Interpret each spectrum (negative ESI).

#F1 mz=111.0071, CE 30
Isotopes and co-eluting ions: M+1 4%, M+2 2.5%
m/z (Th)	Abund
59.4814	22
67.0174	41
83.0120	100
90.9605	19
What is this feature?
Likely formula C5H4O3 ([M-H]-, ion C5H3O3-). This scan alone may not settle the call. Confidence 0.81. Retention 86 s.
Assigned peaks: 67.0174 = C4H3O- (loss of CO2) | 83.0120 = C4H3O2- (loss of CO)
Chance of each structure for C5H4O3 [M-H]-: 3-hydroxy-2H-pyran-2-one, O=c1occcc1O, p=0.19 | 3-Hydroxy-4H-pyran-4-one, O=c1ccocc1O, p=0.06 | 4-hydroxyfuran-3-carbaldehyde, O=Cc1cocc1O, p=0.05 | 5-hydroxyfuran-2-carbaldehyde, O=Cc1ccc(O)o1, p=0.04 | not listed, p=0.66

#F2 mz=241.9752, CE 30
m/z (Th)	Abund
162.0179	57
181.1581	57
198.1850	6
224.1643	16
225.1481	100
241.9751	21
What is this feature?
Best ion formula, uncertain: C8H4NO6S-. The spectrum may be mixed. Retention 86 s.

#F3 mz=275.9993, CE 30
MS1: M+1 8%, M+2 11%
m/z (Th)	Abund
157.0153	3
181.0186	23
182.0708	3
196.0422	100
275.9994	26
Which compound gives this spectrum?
Likely formula C9H11NO5S2 ([M-H]-, ion C9H10NO5S2-). Confidence 0.76. Retention 86 s.
Assigned peaks: 196.0422 = C9H10NO2S- (loss of SO3) | 275.9994 = C9H10NO5S2- precursor

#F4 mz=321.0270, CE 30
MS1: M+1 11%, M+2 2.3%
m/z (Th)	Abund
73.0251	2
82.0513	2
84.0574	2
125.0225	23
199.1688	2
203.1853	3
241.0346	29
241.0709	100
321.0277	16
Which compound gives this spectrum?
Best ion formula, uncertain: C11H13O9S-. This ion alone may not settle the call. Confidence 0.69. Retention 87 s.
Assigned peaks: 125.0225 = C6H5O3- | 241.0709 = C11H13O6- (loss of SO3) | 321.0277 = C11H13O9S- precursor

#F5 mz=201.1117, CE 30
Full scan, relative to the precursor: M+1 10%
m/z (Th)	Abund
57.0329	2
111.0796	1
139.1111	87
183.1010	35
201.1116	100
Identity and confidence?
[M-H]- of C10H18O4, probably Sebacic acid, O=C(O)CCCCCCCCC(=O)O. Confidence 0.82. Retention 88 s.
Assigned peaks: 139.1111 = C9H15O- (loss of CH2O3) | 183.1010 = C10H15O3- (loss of H2O) | 201.1116 = C10H17O4- precursor
Chance of each structure for C10H18O4 [M-H]-: Sebacic acid, O=C(O)CCCCCCCCC(=O)O, p=0.82 | not listed, p=0.18

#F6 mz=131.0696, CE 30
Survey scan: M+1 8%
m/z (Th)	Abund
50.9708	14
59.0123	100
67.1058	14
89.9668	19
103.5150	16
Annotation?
Best ion formula, uncertain: C6H11O3-. Confidence 0.52. Retention 88 s.
Assigned peaks: 59.0123 = C2H3O2- (loss of C4H8O)
Chance of each structure for C6H12O3 [M-H]-: 3-Hydroxyhexanoic acid, CCCC(O)CC(=O)O, p=0.31 | not listed, p=0.69

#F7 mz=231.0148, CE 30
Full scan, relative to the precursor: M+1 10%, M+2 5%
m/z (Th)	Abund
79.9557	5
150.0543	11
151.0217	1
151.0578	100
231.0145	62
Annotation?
The ion is C8H8NO5S-. The selected precursor is its M+1 isotope peak. Retention 90 s.

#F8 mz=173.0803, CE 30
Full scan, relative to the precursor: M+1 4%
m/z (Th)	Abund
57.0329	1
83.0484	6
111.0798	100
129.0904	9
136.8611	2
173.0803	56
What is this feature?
[M-H]- of C8H14O4, probably Suberic acid, O=C(O)CCCCCCC(=O)O. Confidence 0.82. Retention 91 s.
Assigned peaks: 83.0484 = C5H7O- (loss of C3H6O3) | 111.0798 = C7H11O- (loss of CH2O3) | 129.0904 = C7H13O2- (loss of CO2) | 173.0803 = C8H13O4- precursor
Chance of each structure for C8H14O4 [M-H]-: Suberic acid, O=C(O)CCCCCCC(=O)O, p=0.82 | not listed, p=0.18

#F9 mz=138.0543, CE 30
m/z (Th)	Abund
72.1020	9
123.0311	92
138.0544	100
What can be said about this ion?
Likely formula C7H9NO2 ([M-H]-, ion C7H8NO2-). This scan alone may not settle the call. Confidence 0.87. Retention 91 s.
Chance of each structure for C7H9NO2 [M-H]-: CCC1=C(C)C(=O)NC1=O, p=0.12 | 3,5-dimethyl-3H-pyridine-2,6-dione, CC1=CC(C)C(=O)NC1=O, p=0.05 | 3,3-dimethylpyridine-2,6-dione, CC1(C)C=CC(=O)NC1=O, p=0.03 | 3,3-dimethyl-4-methylidenepyrrolidine-2,5-dione, C=C1C(=O)NC(=O)C1(C)C, p=0.03 | not listed, p=0.77

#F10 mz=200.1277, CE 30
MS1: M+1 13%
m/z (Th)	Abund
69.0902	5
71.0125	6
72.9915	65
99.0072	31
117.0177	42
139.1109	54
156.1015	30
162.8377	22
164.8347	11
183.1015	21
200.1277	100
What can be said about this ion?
Neutral losses: NH3 to 183.1015. By mass alone: 72.9915 C2HO3-, 71.0125 C3H3O2-. Retention 92 s.

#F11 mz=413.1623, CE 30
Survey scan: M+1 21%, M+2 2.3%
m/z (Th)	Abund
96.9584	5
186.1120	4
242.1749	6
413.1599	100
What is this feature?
Best ion formula, uncertain: C20H29O7S-. This ion alone may not settle the call. Retention 92 s.

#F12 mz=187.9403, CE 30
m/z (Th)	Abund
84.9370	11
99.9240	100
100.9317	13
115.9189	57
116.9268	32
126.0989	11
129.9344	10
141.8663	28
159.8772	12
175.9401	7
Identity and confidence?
Reads as inorganic or metal-containing ion. Confidence 0.80. Retention 92 s.

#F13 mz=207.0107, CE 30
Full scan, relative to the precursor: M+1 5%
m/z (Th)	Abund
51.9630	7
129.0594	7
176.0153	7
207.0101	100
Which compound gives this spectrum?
The ion is C10H7O3S-. This scan alone may not settle the call. Retention 93 s.

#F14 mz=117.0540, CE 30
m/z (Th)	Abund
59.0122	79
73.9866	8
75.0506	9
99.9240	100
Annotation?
The ion is C5H9O3-. This scan alone may not settle the call. The spectrum may be mixed. Retention 98 s.

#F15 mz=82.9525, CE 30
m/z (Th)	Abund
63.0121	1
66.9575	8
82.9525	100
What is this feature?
Reads as inorganic or metal-containing ion. This scan alone may not settle the call. Confidence 0.78. Retention 99 s.

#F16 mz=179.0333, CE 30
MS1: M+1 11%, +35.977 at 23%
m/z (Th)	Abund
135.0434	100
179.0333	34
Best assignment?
Likely formula C9H8O4 ([M-H]-, ion C9H7O4-). This scan alone may not settle the call. Confidence 0.80. Retention 100 s.
Assigned peaks: 135.0434 = C8H7O2- (loss of CO2) | 179.0333 = C9H7O4- precursor

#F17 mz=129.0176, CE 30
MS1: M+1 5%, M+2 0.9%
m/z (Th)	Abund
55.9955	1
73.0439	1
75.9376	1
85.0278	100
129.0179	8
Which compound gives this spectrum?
Best ion formula, uncertain: C5H5O4-. Confidence 0.58. Retention 102 s.
Assigned peaks: 85.0278 = C4H5O2- (loss of CO2) | 129.0179 = C5H5O4- precursor
Chance of each structure for C5H6O4 [M-H]-: Itaconic acid, C=C(CC(=O)O)C(=O)O, p=0.27 | not listed, p=0.73

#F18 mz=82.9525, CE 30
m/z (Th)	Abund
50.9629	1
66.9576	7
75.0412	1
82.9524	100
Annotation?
Reads as inorganic or metal-containing ion. This scan alone may not settle the call. Confidence 0.78. Retention 102 s.

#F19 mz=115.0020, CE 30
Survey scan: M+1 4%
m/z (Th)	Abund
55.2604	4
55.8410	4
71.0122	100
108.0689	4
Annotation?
[M-H]- of C4H4O4; best candidate, uncertain: Fumaric acid, O=C(O)C=CC(=O)O. This scan alone may not settle the call. Confidence 0.53. Retention 102 s.
Assigned peaks: 71.0122 = C3H3O2- (loss of CO2)
Chance of each structure for C4H4O4 [M-H]-: Fumaric acid, O=C(O)C=CC(=O)O, p=0.53 | 5,5-dihydroxyfuran-2-one, O=C1C=CC(O)(O)O1, p=0.04 | not listed, p=0.43

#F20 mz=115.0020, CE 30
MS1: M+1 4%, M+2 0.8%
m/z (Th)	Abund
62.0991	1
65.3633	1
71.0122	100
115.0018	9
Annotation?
[M-H]- of C4H4O4; best candidate, uncertain: Fumaric acid, O=C(O)C=CC(=O)O. This scan alone may not settle the call. Confidence 0.53. Retention 106 s.
Assigned peaks: 71.0122 = C3H3O2- (loss of CO2) | 115.0018 = C4H3O4- precursor
Chance of each structure for C4H4O4 [M-H]-: Fumaric acid, O=C(O)C=CC(=O)O, p=0.53 | 5,5-dihydroxyfuran-2-one, O=C1C=CC(O)(O)O1, p=0.04 | not listed, p=0.43

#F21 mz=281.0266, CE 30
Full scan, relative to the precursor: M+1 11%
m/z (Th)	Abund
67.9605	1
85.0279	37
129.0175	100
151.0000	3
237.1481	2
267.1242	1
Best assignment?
Best ion formula, uncertain: C10H10NaO8-. This ion alone may not settle the call. Confidence 0.69. Retention 106 s.
Assigned peaks: 85.0279 = C4H5O2- | 129.0175 = C5H5O4-

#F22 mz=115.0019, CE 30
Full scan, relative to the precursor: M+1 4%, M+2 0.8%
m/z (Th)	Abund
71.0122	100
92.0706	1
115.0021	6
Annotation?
Likely formula C4H4O4 ([M-H]-, ion C4H3O4-). This scan alone may not settle the call. Confidence 0.71. Retention 109 s.
Assigned peaks: 71.0122 = C3H3O2- (loss of CO2) | 115.0021 = C4H3O4- precursor
Chance of each structure for C4H4O4 [M-H]-: Fumaric acid, O=C(O)C=CC(=O)O, p=0.33 | not listed, p=0.67

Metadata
Instrument: Thermo Q Exactive Plus Orbitrap
Preparation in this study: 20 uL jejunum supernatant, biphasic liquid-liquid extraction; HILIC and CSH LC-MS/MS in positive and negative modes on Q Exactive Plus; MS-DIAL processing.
Method: HILIC, negative mode
Run type: pooled QC
Sample metadata: material: Jejunum
Study: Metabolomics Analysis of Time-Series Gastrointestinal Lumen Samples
